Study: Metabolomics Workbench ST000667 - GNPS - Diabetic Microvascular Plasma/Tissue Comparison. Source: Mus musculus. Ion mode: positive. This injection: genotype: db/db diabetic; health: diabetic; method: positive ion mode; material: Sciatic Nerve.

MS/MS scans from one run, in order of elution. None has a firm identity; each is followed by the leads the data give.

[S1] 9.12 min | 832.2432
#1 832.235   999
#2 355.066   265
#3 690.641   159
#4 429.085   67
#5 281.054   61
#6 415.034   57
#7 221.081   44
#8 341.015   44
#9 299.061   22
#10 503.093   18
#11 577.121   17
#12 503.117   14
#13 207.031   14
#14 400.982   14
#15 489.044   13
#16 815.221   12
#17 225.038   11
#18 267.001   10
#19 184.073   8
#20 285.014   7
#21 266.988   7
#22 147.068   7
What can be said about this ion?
Likely siloxane background ion. Estimated probability 0.95.

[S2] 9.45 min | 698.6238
#1 698.625   999 (C42H84NO6+ (precursor))
#2 579.530   617
#3 397.330   485 (C24H45O4+)
#4 425.362   485 (C26H49O4+)
#5 663.618   101
#6 593.543   36
#7 426.406   21
#8 411.344   21
#9 512.408   20
#10 512.378   18
#11 239.235   16
#12 383.310   13
#13 398.367   12
What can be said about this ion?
Ion formula probably C42H84NO6+. Estimated probability 0.65.

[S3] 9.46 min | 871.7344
#1 871.730   999 (C53H100NaO7+ (precursor))
#2 615.494   204 (C37H68NaO5+)
#3 589.479   183
#4 577.515   150 (C35H70NaO4+)
#5 277.215   67
#6 179.144   17 (C12H19O+)
#7 686.614   16
#8 587.459   8
#9 617.515   7
#10 184.074   7
#11 575.495   6
#12 868.943   6
#13 351.254   5
Best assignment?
Ion formula probably C53H100NaO7+.

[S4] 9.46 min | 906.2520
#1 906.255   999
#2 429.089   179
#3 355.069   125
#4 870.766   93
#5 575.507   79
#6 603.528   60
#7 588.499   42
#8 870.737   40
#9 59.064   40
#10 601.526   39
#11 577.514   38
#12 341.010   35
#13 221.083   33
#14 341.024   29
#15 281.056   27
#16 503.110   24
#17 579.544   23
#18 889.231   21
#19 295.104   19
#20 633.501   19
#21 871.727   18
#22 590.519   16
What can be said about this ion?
Likely siloxane background ion. A better scan would help confirm this. Estimated probability 0.93.

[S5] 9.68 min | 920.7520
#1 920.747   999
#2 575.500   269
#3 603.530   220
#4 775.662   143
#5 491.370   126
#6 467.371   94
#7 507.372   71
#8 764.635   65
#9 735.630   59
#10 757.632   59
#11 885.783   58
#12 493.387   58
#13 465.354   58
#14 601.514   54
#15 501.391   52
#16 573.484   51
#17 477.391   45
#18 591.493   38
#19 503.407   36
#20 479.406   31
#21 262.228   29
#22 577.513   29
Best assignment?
Ion formula probably C59H100NO6+. The selected precursor is its M+2 isotope peak. Estimated probability 0.50.

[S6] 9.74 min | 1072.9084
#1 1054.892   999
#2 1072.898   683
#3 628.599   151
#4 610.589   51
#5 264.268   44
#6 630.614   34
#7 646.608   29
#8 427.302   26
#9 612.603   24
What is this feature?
The ion is C66H122NO9+.

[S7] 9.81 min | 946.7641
#1 946.767   999 (C57H104NO9+ (precursor))
#2 601.517   260 (C39H69O4+)
#3 491.372   160
#4 493.387   155
#5 790.650   114 (C48H88NO7+)
#6 801.681   109
#7 761.652   106 (C44H89O9+)
#8 783.645   82 (C50H87O6+)
#9 503.409   60 (C32H55O4+)
#10 603.534   47 (C39H71O4+)
#11 501.393   46 (C32H53O4+)
#12 789.644   43
#13 803.697   39
#14 505.423   33 (C32H57O4+)
#15 677.553   30 (C38H77O9+)
#16 600.511   29
#17 465.395   28 (C29H53O4+)
#18 262.229   27
#19 533.418   24 (C33H57O5+)
#20 599.502   22 (C39H67O4+)
#21 800.673   19 (C50H90NO6+)
#22 771.615   19 (C48H83O7+)
Best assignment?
Ion formula probably C57H104NO9+. This spectrum alone may not be enough to confirm it. Estimated probability 0.60.

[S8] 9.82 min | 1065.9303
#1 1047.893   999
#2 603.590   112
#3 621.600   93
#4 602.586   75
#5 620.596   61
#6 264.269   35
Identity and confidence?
Ion formula probably C64H125N2O9+. Another ion of the same compound would help confirm this. Some main peaks are unassigned, so the spectrum may be mixed.

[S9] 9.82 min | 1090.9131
#1 1072.907   999 (C66H122NO9+ (H2O lost))
#2 1090.914   461 (C66H124NO10+ (precursor))
#3 646.611   142 (C42H80NO3+)
#4 628.601   140 (C42H78NO2+)
#5 264.269   27
#6 630.618   27
#7 427.305   26
Identity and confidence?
[M+H]+ of C66H123NO10; a weak lead is CCCCCCC=CCCCCCCCCCC(=O)OC1C(OCC(NC(=O)C(O)CCCCCCCCCCCCCCC=CCCCCCCCC)C(O)C=CCCCCCCCCCCC)OC(CO)C(O)C1O or something close to it. Class: Sphingolipids. Estimated probability 0.53.
Structure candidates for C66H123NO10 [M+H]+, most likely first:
  30% CCCCCCC=CCCCCCCCCCC(=O)OC1C(OCC(NC(=O)C(O)CCCCCCCCCCCCC=CCCCCCCCC)C(O)C=CCCCCCCCCCCCCC)OC(CO)C(O)C1O
  5% CCCCCCC=CCCCCCCCCCC(=O)OC1C(OCC(NC(=O)C(O)CCCCCCCCCCCCCCC=CCCCCCCCC)C(O)C=CCCCCCCCCCCC)OC(CO)C(O)C1O
  65% not listed

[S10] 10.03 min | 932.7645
#1 932.768   999 (C60H102NO6+ (precursor))
#2 850.691   495 (C54H92NO6+ (C6H10 lost))
#3 915.792   228
#4 659.557   187 (C42H75O5+)
#5 633.543   168 (C40H73O5+)
#6 599.497   121
#7 587.502   108 (C38H67O4+)
#8 573.483   84
#9 635.500   59 (C42H67O4+)
#10 577.519   54 (C37H69O4+)
#11 853.730   44 (C55H97O6+ (C5H5N lost))
#12 571.470   32 (C37H63O4+)
#13 601.522   29 (C39H69O4+)
#14 849.698   29 (C55H93O6+ (C5H9N lost))
#15 575.496   29
#16 631.523   27
#17 647.502   22 (C43H67O4+)
#18 337.275   20 (C21H37O3+)
#19 603.534   17
#20 617.546   17
#21 661.573   13
#22 263.237   13
Annotation?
Ion formula probably C60H102NO6+. Class: Glycerolipids. Estimated probability 0.86.

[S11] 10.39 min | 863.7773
#1 863.776   999 (C53H103N2O6+ (precursor))
#2 575.498   151 (C32H67N2O6+)
#3 577.515   124
#4 551.499   121 (C35H67O4+)
#5 549.485   120
#6 59.064   109
#7 603.531   72
#8 589.508   32
#9 565.512   27
#10 566.510   25
#11 313.276   23 (C19H37O3+)
#12 577.071   23
#13 239.238   21 (C16H31O+)
#14 576.508   18
#15 590.512   17 (C37H68NO4+)
#16 578.506   16
#17 564.512   15
#18 265.254   14 (C18H33O+)
#19 547.473   11
#20 605.537   10
#21 263.240   10
#22 581.504   10
What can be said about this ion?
Ion formula probably C53H103N2O6+. Another ion of the same compound would help confirm this. Estimated probability 0.83.

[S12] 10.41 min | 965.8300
#1 965.818   999
#2 880.731   410
#3 883.725   146
#4 59.063   95
#5 881.746   46 (C59H97N2O3+ (C2H12O3 lost))
#6 626.511   31 (C40H68NO4+)
#7 921.761   28 (C58H101N2O6+ (C3H8 lost))
#8 662.614   28 (C42H80NO4+)
#9 625.511   26 (C36H69N2O6+)
#10 948.695   24
#11 883.755   23
#12 602.522   23
#13 578.510   22
#14 576.504   15
#15 853.708   14
#16 853.737   14
#17 604.504   11
#18 905.689   9
What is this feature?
Ion formula probably C61H109N2O6+. Another ion of the same compound would help confirm this. Estimated probability 0.77.

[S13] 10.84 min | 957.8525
#1 957.855   999 (C60H113N2O6+ (precursor))
#2 632.569   190
#3 604.535   129 (C38H70NO4+)
#4 631.566   107
#5 603.532   84
#6 59.064   59
#7 884.770   49 (C56H102NO6+ (C4H11N lost))
#8 633.578   47
#9 940.819   31
#10 606.544   30 (C38H72NO4+)
#11 658.564   26
#12 69.047   22
#13 607.563   18 (C39H75O4+)
#14 632.534   17
#15 660.592   16 (C42H78NO4+)
#16 659.615   13 (C40H83O6+)
#17 656.561   11 (C42H74NO4+)
#18 656.620   11 (C40H82NO5+)
#19 630.539   11
#20 657.566   8
#21 655.584   8 (C40H79O6+)
#22 632.615   8
What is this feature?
Ion formula probably C60H113N2O6+. Another ion of the same compound would help confirm this. Estimated probability 0.84.

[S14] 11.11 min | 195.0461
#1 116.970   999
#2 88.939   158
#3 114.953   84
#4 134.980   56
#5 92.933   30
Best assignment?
Likely inorganic or metal-containing ion. Estimated probability 0.80.

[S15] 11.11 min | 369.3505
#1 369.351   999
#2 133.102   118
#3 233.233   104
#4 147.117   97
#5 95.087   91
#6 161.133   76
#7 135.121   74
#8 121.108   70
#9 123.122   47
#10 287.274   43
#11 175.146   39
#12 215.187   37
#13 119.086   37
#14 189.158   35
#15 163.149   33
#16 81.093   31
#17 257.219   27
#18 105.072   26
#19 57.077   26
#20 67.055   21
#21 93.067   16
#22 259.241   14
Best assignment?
The ion is C27H45+.
